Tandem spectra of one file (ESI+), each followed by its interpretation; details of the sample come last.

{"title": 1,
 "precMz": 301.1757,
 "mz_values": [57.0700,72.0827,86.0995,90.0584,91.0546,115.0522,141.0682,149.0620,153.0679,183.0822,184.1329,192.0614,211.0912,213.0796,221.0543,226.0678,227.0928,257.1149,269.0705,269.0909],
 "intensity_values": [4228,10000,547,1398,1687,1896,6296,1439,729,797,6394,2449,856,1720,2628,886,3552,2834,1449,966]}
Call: Tentative composition C14H25N2O5+. This spectrum alone may not be enough to confirm it. Retention 1071 s.

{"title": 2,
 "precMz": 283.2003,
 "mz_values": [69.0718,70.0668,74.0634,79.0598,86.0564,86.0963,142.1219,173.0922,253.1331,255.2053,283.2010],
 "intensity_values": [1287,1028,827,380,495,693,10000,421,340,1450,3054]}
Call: Losses from the precursor: CO to 255.2053. Likely formula C15H26N2O3 ([M+H]+, ion C15H27N2O3+). Likely class: Carboxylic acids and derivatives. Retention 1067 s.
Candidates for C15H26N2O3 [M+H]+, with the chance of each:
CCC(C)C1NC(=O)C(C(C)C)N(C2CCOC2)C1=O, p=0.20
CC(C)CC1NC(=O)C(C(C)C)N(C2CCOC2)C1=O, p=0.05
CC(C)C1C(=O)NC(C(C)(C)C)C(=O)N1C1CCOC1, p=0.03
none of these, p=0.72

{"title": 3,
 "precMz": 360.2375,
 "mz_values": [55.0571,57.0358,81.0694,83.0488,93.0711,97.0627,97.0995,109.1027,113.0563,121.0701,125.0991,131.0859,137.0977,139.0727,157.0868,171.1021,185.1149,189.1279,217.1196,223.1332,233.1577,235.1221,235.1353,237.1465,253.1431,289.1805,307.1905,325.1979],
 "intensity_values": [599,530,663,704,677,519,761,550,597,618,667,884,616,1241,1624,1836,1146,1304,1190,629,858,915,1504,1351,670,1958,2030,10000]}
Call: Tentative composition C18H34NO6+. This spectrum alone may not be enough to confirm it. Retention 1074 s.

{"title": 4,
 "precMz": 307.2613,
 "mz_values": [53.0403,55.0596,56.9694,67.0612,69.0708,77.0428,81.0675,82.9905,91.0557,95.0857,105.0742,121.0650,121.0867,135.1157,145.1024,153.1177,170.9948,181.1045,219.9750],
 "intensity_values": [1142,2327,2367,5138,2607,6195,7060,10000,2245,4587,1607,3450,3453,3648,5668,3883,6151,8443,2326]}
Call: Small ions: 121.0867 C5H13O3+, 95.0857 C7H11+, 69.0708 C5H9+. No confident formula. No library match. Retention 1072 s.

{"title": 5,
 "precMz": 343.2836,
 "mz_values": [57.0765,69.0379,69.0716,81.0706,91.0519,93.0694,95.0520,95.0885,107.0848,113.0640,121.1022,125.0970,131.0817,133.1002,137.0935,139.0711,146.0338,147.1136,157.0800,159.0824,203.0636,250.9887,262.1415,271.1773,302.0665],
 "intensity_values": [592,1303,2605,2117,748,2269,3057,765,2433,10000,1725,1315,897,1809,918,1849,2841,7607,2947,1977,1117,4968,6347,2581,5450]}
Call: Tentative composition C20H39O4+. Some main peaks are unassigned, so the spectrum may be mixed. Retention 1071 s.

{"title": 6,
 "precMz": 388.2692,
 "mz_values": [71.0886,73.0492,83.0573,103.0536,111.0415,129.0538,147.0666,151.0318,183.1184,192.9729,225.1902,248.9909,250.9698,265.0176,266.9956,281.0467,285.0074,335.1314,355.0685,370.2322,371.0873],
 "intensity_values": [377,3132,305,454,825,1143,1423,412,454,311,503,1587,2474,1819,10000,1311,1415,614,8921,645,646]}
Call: Reads as siloxane background ion. Retention 1074 s.

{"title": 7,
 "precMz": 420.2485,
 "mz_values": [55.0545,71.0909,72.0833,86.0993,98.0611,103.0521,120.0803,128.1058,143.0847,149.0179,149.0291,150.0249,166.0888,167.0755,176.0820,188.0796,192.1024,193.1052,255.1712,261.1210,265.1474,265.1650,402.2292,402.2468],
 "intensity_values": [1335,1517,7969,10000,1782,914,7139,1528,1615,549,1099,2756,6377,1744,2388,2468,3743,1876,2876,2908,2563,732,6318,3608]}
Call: Likely formula C22H33N3O5 ([M+H]+, ion C22H34N3O5+). Retention 1066 s.

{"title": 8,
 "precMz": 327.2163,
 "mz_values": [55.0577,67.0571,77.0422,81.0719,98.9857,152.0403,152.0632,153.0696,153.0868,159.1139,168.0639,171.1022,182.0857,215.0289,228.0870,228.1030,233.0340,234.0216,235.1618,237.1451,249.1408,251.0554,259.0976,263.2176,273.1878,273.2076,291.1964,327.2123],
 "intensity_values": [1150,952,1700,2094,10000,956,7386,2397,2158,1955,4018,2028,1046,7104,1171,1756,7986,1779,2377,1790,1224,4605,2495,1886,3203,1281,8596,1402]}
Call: Losses from the precursor: 2 H2O to 291.1964. No confident formula. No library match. Retention 1074 s.

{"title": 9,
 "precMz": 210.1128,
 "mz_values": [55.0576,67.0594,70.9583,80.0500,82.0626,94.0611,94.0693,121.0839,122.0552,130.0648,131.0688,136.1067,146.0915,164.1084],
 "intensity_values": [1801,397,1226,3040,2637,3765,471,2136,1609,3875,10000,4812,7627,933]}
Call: Tentative composition C11H16NO3+. Retention 1066 s.

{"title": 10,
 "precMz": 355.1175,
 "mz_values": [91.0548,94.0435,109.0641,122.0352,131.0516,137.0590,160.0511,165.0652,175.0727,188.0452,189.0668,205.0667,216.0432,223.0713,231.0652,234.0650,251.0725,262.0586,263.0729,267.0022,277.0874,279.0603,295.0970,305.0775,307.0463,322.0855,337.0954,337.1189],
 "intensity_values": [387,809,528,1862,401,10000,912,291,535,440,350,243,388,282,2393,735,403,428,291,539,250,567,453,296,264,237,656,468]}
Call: Likely formula C20H18O6 ([M+H]+, ion C20H19O6+). Retention 1066 s.

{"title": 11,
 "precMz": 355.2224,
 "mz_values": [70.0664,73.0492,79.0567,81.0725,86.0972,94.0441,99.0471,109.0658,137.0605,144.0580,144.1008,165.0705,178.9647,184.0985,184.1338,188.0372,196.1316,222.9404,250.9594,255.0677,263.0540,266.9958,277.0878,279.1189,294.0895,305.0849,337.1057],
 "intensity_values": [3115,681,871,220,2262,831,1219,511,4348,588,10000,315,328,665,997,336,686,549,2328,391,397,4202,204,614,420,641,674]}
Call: Small ions: 109.0658 C7H9O+, 86.0972 C5H12N+. Possible markers: 86.0972 (leucine or isoleucine immonium). No confident formula. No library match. Retention 1072 s.

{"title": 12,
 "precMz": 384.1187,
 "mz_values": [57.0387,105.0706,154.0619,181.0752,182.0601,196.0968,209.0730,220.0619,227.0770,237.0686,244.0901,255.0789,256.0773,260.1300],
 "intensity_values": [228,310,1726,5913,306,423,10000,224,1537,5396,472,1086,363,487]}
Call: Likely formula C19H17N3O6 ([M+H]+, ion C19H18N3O6+). Retention 1065 s.

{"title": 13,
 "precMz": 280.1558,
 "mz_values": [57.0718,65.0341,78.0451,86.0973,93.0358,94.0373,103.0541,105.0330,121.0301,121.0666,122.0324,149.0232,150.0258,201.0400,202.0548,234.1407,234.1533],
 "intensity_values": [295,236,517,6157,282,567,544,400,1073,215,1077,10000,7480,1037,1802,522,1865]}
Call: Tentative composition C15H22NO4+. Retention 1068 s.

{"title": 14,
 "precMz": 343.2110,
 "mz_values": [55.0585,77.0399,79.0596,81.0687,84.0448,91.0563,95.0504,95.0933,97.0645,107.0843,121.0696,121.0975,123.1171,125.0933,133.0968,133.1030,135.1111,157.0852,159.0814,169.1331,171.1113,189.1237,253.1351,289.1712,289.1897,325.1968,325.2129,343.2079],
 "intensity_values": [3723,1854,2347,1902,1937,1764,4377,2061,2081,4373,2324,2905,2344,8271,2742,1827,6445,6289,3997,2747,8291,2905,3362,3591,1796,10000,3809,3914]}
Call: Small ions: 133.0968 C5H13N2O2+, 123.1171 C9H15+, 95.0504 C6H7O+, 84.0448 C4H6NO+. Possible markers: 84.0448 (glutamate or glutamine fragment). No confident formula. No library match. Retention 1074 s.

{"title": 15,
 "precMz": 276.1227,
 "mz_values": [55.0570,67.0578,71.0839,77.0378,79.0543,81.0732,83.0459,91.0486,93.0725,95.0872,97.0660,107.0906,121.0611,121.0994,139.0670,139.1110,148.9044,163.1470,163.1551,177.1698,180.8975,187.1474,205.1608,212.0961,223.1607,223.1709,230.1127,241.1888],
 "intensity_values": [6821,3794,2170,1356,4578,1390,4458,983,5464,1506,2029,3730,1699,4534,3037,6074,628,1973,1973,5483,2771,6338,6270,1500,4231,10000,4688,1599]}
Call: Small ions: 97.0660 C6H9O+, 79.0543 C6H7+. No confident formula. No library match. Retention 1065 s.

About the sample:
Source given for the study: vinegar
MS platform: Agilent 5977B,  TripleTOF5600
Material: commercial vinegar
Data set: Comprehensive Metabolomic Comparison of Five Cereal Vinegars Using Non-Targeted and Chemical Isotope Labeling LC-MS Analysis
